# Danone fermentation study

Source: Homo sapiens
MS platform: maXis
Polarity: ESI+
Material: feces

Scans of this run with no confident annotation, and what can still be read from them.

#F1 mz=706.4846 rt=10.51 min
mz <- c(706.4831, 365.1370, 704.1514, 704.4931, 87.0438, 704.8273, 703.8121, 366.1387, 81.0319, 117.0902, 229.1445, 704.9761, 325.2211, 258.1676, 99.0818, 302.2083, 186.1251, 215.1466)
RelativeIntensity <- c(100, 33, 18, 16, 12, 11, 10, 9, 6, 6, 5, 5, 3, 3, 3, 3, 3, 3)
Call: Low-mass fragments fit 87.0438 C4H7O2+. Formula: undetermined. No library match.

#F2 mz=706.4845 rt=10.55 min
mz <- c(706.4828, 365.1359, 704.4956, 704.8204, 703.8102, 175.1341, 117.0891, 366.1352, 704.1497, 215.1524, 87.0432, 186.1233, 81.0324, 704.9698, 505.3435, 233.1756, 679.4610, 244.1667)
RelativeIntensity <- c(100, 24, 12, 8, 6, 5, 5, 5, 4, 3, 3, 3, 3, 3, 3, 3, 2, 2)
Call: Low-mass fragments fit 87.0432 C4H7O2+. Formula: undetermined. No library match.

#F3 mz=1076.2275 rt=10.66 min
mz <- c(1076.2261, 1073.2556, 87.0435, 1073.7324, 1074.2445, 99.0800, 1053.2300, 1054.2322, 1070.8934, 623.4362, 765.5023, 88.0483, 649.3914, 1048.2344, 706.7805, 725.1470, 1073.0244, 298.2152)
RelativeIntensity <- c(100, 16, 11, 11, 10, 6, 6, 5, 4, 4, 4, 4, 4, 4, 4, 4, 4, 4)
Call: Neutral losses: CO to 1048.2344. Low-mass fragments fit 87.0435 C4H7O2+. Formula: undetermined. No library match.

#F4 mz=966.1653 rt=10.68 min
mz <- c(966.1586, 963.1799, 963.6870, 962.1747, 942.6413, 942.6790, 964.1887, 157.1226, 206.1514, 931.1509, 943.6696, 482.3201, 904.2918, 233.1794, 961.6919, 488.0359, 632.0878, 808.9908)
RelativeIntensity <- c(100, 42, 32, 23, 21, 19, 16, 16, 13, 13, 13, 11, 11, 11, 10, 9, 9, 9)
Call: Low-mass fragments fit 157.1226 C9H17O2+. Formula: undetermined. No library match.

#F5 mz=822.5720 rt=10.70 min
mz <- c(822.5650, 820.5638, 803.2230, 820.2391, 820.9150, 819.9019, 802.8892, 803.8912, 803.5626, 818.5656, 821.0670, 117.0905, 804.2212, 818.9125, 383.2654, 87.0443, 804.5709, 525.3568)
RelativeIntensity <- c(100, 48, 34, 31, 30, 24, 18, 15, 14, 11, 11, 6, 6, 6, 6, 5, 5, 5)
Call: Low-mass fragments fit 87.0443 C4H7O2+. Formula: undetermined. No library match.

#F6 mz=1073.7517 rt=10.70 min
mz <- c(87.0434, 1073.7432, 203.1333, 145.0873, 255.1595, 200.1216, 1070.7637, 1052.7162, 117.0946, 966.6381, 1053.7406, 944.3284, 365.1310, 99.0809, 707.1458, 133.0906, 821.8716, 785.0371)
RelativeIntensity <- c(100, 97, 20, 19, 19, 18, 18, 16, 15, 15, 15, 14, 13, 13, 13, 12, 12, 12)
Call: Neutral losses: HF to 1053.7406. Low-mass fragments fit 99.0809 C6H11O+, 87.0434 C4H7O2+. Formula: undetermined. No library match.

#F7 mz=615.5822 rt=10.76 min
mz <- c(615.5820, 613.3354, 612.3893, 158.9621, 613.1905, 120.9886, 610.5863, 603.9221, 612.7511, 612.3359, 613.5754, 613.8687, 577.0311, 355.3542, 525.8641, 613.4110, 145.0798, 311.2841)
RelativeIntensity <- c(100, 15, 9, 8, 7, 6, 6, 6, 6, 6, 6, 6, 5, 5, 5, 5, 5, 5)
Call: Ion formula probably C38H76N2NaO2+. This ion alone may not settle the call.

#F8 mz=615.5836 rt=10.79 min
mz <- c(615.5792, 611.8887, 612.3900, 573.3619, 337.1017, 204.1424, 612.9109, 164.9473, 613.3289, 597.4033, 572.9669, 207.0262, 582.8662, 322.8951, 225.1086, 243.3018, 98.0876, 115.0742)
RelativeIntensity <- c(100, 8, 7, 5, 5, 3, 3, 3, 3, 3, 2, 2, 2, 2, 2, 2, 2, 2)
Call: Ion formula probably C38H76N2NaO2+. This ion alone may not settle the call.
